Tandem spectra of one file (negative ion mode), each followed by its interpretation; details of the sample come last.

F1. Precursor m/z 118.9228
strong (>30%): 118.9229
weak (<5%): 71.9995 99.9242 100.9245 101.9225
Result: Likely inorganic or metal-containing ion. Retention 7.7 min. Collision energy 21.5.

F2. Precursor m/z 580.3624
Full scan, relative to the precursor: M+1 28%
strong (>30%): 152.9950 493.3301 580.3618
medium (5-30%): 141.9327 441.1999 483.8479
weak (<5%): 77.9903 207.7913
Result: Likely the lipid PS O-22:0 (C28H56NO9P, [M-H]-). Retention 7.6 min. Collision energy 21.5.
Peak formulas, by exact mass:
  152.9950 = C3H6O5P-
  493.3301 = C25H50O7P- (loss of C3H5NO2)
  580.3618 = C28H55NO9P- precursor

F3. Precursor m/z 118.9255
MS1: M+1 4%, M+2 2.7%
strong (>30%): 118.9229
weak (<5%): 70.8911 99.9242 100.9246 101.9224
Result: Likely inorganic or metal-containing ion. Retention 7.7 min. Collision energy 21.5.

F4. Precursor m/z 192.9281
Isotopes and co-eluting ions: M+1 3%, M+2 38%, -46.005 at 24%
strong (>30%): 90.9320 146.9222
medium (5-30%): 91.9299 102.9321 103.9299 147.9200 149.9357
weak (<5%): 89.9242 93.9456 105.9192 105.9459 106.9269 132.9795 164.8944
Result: Likely inorganic or metal-containing ion. Retention 7.8 min. Collision energy 21.5.

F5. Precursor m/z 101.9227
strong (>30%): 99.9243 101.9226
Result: Likely inorganic or metal-containing ion. This scan alone may not settle the call. The spectrum may be mixed. Retention 7.7 min. Collision energy 21.5.

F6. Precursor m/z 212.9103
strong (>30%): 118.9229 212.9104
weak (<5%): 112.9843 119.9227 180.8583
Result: Likely inorganic or metal-containing ion. Retention 7.7 min. Collision energy 21.5.

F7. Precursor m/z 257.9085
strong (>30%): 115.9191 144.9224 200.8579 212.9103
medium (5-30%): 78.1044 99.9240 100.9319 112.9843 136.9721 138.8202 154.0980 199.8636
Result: Likely inorganic or metal-containing ion. Retention 7.7 min. Collision energy 21.5.

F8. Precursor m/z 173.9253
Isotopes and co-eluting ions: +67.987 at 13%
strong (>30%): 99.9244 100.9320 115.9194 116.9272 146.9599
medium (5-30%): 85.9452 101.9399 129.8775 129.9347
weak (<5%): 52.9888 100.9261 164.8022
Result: Likely inorganic or metal-containing ion. Retention 7.6 min. Collision energy 21.5.

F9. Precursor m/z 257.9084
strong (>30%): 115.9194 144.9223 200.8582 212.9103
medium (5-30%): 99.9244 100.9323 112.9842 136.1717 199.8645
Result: Likely inorganic or metal-containing ion. Retention 7.6 min. Collision energy 21.5.

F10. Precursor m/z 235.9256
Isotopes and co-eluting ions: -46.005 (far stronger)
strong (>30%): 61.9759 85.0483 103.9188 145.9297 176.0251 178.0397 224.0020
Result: Likely inorganic or metal-containing ion. This scan alone may not settle the call. Retention 7.6 min. Collision energy 21.5.

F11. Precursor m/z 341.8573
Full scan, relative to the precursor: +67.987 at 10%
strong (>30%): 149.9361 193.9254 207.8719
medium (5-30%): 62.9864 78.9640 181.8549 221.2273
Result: Likely inorganic or metal-containing ion. This scan alone may not settle the call. Retention 7.6 min. Collision energy 21.5.

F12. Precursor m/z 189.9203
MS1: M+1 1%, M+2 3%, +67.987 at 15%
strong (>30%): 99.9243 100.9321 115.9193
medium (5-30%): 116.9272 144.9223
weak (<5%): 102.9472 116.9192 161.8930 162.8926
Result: Likely inorganic or metal-containing ion. Retention 7.7 min. Collision energy 21.5.

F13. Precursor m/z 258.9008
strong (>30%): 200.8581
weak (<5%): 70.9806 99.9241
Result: Likely inorganic or metal-containing ion. This scan alone may not settle the call. Retention 7.6 min. Collision energy 21.5.

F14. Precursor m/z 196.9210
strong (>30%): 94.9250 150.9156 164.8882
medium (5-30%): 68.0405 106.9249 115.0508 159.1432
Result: Likely inorganic or metal-containing ion. This scan alone may not settle the call. Retention 7.6 min. Collision energy 21.5.

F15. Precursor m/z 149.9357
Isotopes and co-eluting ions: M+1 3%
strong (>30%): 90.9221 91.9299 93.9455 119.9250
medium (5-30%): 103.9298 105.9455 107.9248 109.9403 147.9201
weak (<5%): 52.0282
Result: Likely inorganic or metal-containing ion. Retention 7.6 min. Collision energy 21.5.

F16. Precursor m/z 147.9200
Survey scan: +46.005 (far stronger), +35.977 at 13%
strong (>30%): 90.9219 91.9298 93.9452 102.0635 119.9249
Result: Likely inorganic or metal-containing ion. Retention 7.6 min. Collision energy 21.5.

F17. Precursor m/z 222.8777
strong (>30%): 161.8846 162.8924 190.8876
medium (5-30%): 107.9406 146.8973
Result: Likely inorganic or metal-containing ion. Retention 7.7 min. Collision energy 21.5.

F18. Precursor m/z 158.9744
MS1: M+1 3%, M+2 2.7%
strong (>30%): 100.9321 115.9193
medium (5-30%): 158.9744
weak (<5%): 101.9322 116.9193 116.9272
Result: Likely inorganic or metal-containing ion. Retention 7.7 min. Collision energy 21.5.

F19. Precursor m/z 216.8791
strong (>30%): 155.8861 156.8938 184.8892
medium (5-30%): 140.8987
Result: Likely inorganic or metal-containing ion. Retention 7.8 min. Collision energy 21.5.

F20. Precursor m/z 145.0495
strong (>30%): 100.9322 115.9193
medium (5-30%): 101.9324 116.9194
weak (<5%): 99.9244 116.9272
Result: Likely inorganic or metal-containing ion. The spectrum may be mixed. Retention 7.8 min. Collision energy 21.5.

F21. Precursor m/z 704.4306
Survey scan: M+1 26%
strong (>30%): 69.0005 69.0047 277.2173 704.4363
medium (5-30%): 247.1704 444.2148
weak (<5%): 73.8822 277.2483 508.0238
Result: Tentatively the lipid PE 34:7 (C39H64NO8P, [M-H]-). This scan alone may not settle the call. Retention 7.7 min. Collision energy 21.5.
Peak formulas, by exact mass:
  247.1704 = C16H23O2-
  277.2173 = C18H29O2-
  444.2148 = C21H35NO7P-
  704.4363 = C39H63NO8P- precursor

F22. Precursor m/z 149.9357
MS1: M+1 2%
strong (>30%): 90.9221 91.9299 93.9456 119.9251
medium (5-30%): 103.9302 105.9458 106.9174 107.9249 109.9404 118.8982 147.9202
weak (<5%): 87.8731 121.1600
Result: Likely inorganic or metal-containing ion. Retention 7.8 min. Collision energy 21.5.

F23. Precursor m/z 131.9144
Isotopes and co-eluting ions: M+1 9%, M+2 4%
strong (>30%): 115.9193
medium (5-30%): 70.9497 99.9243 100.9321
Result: Likely inorganic or metal-containing ion. This scan alone may not settle the call. Retention 7.7 min. Collision energy 21.5.

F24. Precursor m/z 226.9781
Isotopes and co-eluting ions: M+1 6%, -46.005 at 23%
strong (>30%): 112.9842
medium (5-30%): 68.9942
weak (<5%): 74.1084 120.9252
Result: Likely inorganic or metal-containing ion. Retention 7.7 min. Collision energy 21.5.

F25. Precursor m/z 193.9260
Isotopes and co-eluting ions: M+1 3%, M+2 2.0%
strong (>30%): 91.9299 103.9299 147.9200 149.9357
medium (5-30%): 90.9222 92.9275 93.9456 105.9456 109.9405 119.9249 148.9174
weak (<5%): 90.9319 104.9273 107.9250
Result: Likely inorganic or metal-containing ion. Retention 7.6 min. Collision energy 21.5.

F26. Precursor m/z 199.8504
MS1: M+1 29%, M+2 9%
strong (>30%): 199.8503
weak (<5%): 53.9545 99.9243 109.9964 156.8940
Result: Likely inorganic or metal-containing ion. Retention 7.7 min. Collision energy 21.5.

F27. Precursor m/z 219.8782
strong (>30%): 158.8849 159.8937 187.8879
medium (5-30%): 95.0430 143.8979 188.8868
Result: Likely inorganic or metal-containing ion. Retention 7.7 min. Collision energy 21.5.

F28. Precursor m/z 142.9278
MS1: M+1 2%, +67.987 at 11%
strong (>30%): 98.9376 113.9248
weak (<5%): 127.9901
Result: Likely inorganic or metal-containing ion. This scan alone may not settle the call. Retention 7.6 min. Collision energy 21.5.

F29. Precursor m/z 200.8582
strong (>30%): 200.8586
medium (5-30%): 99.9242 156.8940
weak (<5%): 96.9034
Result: Likely inorganic or metal-containing ion. This scan alone may not settle the call. Retention 7.7 min. Collision energy 21.5.

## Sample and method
Species: Solanum lycopersicum
Mass spectrometer: Thermo Q Exactive Plus Orbitrap
Material: roots
Method: C30 reversed phase, negative mode
Strain: Moneymaker
Treatment: hypoxia (48 h waterlogging)
Extract: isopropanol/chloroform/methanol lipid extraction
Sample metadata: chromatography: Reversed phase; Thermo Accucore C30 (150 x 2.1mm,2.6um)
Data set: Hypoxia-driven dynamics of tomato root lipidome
